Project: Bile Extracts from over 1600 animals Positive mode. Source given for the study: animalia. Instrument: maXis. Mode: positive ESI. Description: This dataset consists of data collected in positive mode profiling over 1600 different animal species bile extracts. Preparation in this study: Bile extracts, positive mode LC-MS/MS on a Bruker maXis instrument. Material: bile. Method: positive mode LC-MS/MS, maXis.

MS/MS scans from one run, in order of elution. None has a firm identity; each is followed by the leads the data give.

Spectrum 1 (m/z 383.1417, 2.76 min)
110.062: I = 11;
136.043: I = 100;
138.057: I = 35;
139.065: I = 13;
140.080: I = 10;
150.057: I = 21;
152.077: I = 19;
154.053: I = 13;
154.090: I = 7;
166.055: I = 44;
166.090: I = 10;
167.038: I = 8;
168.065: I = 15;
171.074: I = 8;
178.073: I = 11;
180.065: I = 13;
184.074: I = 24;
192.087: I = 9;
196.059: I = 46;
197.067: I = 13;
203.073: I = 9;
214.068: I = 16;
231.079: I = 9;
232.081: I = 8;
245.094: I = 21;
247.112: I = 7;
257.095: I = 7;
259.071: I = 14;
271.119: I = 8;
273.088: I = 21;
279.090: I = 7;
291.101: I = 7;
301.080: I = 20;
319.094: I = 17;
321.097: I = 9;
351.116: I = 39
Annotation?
Precursor loses CH4O to 351.116, C8H13NO5 to 180.065.

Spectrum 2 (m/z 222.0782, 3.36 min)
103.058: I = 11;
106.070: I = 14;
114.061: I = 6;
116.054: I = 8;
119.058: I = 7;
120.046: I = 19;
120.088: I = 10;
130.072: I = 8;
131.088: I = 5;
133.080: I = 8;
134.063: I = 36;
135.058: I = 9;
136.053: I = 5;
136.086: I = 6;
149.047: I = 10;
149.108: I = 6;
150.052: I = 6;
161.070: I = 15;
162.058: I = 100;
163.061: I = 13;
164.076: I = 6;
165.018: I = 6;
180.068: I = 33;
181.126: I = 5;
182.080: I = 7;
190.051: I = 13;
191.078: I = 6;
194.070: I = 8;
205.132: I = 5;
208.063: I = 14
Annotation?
Precursor loses C2H2O to 180.068, C2H4O2 to 162.058.

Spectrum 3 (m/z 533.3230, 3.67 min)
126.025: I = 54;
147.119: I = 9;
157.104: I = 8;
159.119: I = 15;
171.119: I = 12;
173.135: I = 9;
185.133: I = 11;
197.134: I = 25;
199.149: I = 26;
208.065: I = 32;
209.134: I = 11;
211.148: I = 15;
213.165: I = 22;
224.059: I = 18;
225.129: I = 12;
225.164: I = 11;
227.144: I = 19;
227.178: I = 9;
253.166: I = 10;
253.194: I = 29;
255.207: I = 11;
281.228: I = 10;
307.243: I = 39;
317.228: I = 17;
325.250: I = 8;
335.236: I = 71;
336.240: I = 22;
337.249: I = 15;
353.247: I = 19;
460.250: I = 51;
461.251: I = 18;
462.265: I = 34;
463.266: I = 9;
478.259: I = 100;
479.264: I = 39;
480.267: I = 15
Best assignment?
Tentative composition C26H49N2O7S+. A better scan would help confirm this. Confidence 0.79.
Peak assignments: 126.025 C5H6N2S+•; 157.104 C9H17S+; 173.135 C10H21S+; 185.133 C14H17+; 197.134 C15H17+; 199.149 C15H19+; 208.065 C7H14NO4S+; 211.148 C16H19+; 213.165 C16H21+; 224.059 C7H14NO5S+; 225.164 C17H21+; 227.144 C16H19O+; 253.166 C11H25O6+; 253.194 C19H25+; 255.207 C14H27N2O2+; 281.228 C21H29+; 317.228 C16H33N2O2S+; 325.250 C18H33N2O3+; 337.249 C19H33N2O3+; 460.250 C23H40O7S+•
